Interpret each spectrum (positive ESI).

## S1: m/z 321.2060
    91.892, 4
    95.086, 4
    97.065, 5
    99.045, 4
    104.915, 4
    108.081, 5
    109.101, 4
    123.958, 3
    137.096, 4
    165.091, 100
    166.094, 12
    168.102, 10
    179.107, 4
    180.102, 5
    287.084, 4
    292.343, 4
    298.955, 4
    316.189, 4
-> Tentative composition C19H29O4+. This spectrum alone may not be enough to confirm it. (p = 0.72). Elutes at 3.1 min.
Fragment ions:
  165.091 C10H13O2+ loss of C9H16O2
  137.096 C9H13O+ loss of C10H16O3
  97.065 C6H9O+

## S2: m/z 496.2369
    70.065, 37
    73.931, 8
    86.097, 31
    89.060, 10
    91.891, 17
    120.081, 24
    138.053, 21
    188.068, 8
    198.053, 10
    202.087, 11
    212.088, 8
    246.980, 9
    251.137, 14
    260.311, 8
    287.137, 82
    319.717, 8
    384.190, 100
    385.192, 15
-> Fragments with one fitting formula: 120.081 C8H10N+, 89.060 C4H9O2+, 86.097 C5H12N+, 70.065 C4H8N+. Possible markers: 120.081 (phenylalanine immonium), 86.097 (leucine or isoleucine immonium), 70.065 (proline immonium). No confident formula. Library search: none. Elutes at 3.1 min.

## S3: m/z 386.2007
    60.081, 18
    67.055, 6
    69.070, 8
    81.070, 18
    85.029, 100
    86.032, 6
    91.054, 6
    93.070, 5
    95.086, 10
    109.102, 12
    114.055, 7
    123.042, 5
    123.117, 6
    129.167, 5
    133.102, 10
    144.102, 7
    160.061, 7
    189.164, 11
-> Tentative composition C19H32NO5S+. This scan alone may not settle the call. (p = 0.67). Elutes at 4.0 min.
Fragment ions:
  189.164 C14H21+ loss of C5H11NO5S
  160.061 C6H10NO4+
  144.102 C7H14NO2+
  133.102 C10H13+
  123.117 C9H15+
  114.055 C5H8NO2+
  109.102 C8H13+
  95.086 C7H11+
  93.070 C7H9+
  91.054 C7H7+
  85.029 C4H5O2+
  81.070 C6H9+
  69.070 C5H9+
  67.055 C5H7+
  60.081 C3H10N+

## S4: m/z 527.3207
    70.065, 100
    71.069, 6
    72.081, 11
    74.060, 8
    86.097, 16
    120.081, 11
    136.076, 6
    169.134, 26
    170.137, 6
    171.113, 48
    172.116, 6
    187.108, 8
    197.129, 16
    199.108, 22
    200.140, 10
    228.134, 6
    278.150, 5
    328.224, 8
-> Tentative composition C24H43N6O7+. This spectrum alone may not be enough to confirm it. (p = 0.50). Elutes at 2.6 min.
Fragment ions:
  328.224 C16H30N3O4+ loss of C8H13N3O3
  278.150 C14H20N3O3+
  228.134 C10H18N3O3+
  200.140 C9H18N3O2+
  199.108 C9H15N2O3+
  197.129 C10H17N2O2+
  187.108 C8H15N2O3+
  171.113 C8H15N2O2+
  169.134 C9H17N2O+
  136.076 C8H10NO+
  120.081 C8H10N+
  86.097 C5H12N+
  74.060 C3H8NO+
  72.081 C4H10N+
  70.065 C4H8N+

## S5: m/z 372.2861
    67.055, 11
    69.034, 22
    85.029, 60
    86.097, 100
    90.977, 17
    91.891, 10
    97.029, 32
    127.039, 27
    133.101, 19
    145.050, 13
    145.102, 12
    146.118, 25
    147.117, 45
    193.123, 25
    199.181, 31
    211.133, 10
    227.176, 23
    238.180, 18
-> Ranked ion formulas (unconfirmed): C19H38N3O4+ (92% of fragment height). The first would be C19H37N3O4 as [M+H]+. Under C19H38N3O4+: assigned ions: 238.180 C14H24NO2+, 227.176 C12H23N2O2+, 211.133 C12H19O3+, 199.181 C11H23N2O+, 193.123 C12H17O2+, 147.117 C11H15+, 146.118 C7H16NO2+, 145.102 C11H13+, 145.050 C6H9O4+, 133.101 C10H13+, 127.039 C6H7O3+, 97.029 C5H5O2+, 86.097 C5H12N+, 85.029 C4H5O2+, 69.034 C4H5O+, 67.055 C5H7+. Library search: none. Elutes at 3.4 min.

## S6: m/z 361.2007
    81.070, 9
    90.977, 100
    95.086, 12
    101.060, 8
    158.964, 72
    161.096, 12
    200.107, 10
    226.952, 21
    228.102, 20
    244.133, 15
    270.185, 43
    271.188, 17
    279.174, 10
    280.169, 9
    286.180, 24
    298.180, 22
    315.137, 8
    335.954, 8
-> Fragments with one fitting formula: 161.096 C11H13O+, 101.060 C5H9O2+, 95.086 C7H11+, 81.070 C6H9+. No confident formula. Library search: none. Elutes at 3.8 min.

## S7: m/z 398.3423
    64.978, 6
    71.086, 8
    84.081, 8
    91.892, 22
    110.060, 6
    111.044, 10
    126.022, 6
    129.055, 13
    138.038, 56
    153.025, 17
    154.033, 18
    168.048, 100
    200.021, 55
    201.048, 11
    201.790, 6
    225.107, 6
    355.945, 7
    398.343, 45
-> Tentative composition C27H44NO+. Another ion of the same compound would help confirm this. Some main peaks are unassigned, so the spectrum may be mixed. Elutes at 3.4 min.

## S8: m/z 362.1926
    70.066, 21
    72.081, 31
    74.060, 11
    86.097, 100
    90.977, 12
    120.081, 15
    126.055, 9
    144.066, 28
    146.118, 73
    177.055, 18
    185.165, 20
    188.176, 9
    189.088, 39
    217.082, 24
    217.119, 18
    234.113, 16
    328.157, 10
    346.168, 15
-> C15H28N3O7+; most likely C15H27N3O7 as [M+H]+. No structure assigned. (p = 0.77). Elutes at 2.4 min.
Fragment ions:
  234.113 C13H16NO3+ loss of C2H12N2O4
  217.119 C9H17N2O4+ loss of C6H11NO3
  217.082 C8H13N2O5+ loss of C7H15NO2
  189.088 C7H13N2O4+ loss of C8H15NO3
  188.176 C9H22N3O+ loss of C6H6O6
  185.165 C10H21N2O+ loss of C5H7NO6
  177.055 C10H9O3+ loss of C5H19N3O4
  146.118 C7H16NO2+
  144.066 C6H10NO3+
  126.055 C6H8NO2+
  120.081 C8H10N+
  86.097 C5H12N+
  74.060 C3H8NO+
  72.081 C4H10N+
  70.066 C4H8N+

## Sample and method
Organism: Homo sapiens
MS platform: Q Exactive
Study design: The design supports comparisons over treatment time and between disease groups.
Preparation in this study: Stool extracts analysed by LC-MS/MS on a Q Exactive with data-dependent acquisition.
This injection: clinical group: Crohn's disease; time: week 2; material: feces
Dataset: Untargeted Metabolomics Samples UCSD
